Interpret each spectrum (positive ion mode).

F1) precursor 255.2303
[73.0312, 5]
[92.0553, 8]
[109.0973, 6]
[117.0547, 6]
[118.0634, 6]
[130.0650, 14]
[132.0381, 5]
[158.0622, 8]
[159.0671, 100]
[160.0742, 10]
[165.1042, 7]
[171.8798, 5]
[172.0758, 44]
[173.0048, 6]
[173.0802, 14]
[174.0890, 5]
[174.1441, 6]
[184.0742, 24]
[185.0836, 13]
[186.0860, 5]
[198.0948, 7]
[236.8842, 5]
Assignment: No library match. Formula: undetermined. Elutes at 347 s.

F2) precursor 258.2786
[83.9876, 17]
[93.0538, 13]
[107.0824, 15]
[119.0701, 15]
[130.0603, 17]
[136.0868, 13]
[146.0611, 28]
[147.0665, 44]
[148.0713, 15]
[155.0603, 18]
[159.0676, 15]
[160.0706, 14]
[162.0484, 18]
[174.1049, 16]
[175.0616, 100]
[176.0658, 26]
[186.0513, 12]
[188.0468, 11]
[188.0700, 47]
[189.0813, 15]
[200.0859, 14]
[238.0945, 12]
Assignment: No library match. Formula: undetermined. Elutes at 514 s.

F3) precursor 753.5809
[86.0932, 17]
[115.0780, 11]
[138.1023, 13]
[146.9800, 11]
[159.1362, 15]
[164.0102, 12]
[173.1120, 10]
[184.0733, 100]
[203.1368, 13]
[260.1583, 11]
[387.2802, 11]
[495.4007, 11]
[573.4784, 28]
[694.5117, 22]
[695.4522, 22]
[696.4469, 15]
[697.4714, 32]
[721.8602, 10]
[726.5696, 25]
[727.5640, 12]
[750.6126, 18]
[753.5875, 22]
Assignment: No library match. Formula: undetermined. Precursor loses HCN to 726.5696. Elutes at 598 s.

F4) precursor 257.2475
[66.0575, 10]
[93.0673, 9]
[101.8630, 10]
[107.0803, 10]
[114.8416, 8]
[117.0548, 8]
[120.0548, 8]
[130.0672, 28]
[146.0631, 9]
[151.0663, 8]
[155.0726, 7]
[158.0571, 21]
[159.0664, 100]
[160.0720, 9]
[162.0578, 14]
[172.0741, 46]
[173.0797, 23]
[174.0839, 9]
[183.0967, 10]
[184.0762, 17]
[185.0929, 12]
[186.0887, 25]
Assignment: Best ion formula, uncertain: C16H33O2+. Much of the strong signal is not assigned to this ion. Elutes at 343 s.

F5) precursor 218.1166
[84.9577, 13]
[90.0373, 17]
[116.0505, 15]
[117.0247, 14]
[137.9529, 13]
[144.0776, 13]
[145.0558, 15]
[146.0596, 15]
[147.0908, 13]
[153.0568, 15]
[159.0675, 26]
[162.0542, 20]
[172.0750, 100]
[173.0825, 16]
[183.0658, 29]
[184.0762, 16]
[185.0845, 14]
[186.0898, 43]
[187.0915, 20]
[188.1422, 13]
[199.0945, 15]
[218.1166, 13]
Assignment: Likely formula C13H15NO2 ([M+H]+, ion C13H16NO2+). Estimated probability 0.77. Elutes at 248 s.
Annotated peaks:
  116.0505 C8H6N+ (C5H10O2 lost)
  146.0596 C9H8NO+ (C4H8O lost)
  162.0542 C9H8NO2+ (C4H8 lost)
  172.0750 C11H10NO+ (C2H6O lost)
  186.0898 C12H12NO+ (CH4O lost)
  218.1166 C13H16NO2+ (precursor)

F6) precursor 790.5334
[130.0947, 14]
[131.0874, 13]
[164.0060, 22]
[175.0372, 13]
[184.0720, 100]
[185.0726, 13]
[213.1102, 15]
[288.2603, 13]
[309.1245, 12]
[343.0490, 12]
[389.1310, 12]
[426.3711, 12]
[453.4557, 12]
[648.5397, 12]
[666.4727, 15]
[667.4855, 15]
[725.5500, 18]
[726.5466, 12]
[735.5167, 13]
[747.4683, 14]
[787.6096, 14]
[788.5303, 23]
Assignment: Likely formula C45H78NO9P ([M+H-H2O]+, ion C45H77NO8P+). Elutes at 659 s.

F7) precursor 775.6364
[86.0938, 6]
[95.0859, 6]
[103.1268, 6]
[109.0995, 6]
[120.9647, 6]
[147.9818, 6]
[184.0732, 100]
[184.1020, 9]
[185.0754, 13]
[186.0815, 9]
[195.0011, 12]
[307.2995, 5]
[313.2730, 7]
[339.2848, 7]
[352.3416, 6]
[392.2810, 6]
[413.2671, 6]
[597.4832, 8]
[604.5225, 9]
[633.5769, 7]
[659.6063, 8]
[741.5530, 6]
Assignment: Best ion formula, uncertain: C43H88N2O7P+. Elutes at 553 s.
Annotated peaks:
  95.0859 C7H11+
  109.0995 C8H13+
  307.2995 C21H39O+

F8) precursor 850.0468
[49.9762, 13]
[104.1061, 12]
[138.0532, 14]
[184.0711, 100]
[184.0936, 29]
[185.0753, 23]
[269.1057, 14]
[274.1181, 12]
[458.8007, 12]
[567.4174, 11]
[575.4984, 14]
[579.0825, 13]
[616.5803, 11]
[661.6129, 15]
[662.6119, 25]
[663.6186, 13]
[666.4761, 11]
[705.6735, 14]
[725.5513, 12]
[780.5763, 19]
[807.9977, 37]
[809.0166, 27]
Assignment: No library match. Formula: undetermined. Precursor loses C3H6 to 807.9977. Fragments with one fitting formula: 104.1061 C5H14NO+. Elutes at 487 s.

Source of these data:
Study organism: Homo sapiens
Instrument: maXis
Preparation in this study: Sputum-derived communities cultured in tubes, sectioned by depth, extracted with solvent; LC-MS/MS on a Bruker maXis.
Treatment: untreated
Material: sputum culture section
Data set: 3D WinCF Tubes
Tags: cystic fibrosis
